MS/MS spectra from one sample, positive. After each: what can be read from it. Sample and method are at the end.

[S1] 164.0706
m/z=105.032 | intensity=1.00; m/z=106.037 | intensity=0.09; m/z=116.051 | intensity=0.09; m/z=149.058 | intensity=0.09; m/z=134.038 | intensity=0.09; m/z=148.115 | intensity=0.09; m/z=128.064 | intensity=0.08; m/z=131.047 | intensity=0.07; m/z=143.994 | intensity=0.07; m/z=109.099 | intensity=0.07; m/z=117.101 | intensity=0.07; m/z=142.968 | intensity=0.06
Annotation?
Ion formula probably C9H10NO2+. RT 1.3 min.
Fragment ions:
- 105.032 C7H5O+
- 116.051 C8H6N+

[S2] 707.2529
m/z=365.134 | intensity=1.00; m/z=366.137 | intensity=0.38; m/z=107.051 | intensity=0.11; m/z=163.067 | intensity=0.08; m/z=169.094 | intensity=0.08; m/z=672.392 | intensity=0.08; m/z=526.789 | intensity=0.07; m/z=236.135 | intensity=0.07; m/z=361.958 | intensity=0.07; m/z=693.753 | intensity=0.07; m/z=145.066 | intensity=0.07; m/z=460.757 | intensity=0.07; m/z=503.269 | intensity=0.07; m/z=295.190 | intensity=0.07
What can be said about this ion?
Ion formula probably C32H44NaO16+. RT 4.2 min.
Fragment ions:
- 145.066 C10H9O+

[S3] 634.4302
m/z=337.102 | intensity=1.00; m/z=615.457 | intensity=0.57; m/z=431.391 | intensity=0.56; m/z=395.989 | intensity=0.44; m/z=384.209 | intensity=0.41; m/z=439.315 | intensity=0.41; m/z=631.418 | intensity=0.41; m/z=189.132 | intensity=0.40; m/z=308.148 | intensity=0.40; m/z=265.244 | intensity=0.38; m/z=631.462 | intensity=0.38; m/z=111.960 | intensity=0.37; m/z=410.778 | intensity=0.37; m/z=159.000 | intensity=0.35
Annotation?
Ion formula probably C36H60NO8+. RT 7.3 min.

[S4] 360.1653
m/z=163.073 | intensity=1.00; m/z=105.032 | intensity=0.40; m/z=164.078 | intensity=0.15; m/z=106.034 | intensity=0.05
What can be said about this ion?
Ion formula probably C16H26NO8+. This ion alone may not settle the call. RT 8.8 min.
Fragment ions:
- 105.032 C7H5O+
- 163.073 C10H11O2+

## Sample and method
Species: Homo sapiens
Instrument: maXis
Study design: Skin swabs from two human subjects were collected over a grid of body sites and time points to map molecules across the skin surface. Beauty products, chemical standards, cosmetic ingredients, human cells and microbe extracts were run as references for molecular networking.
Material: skin swab
Data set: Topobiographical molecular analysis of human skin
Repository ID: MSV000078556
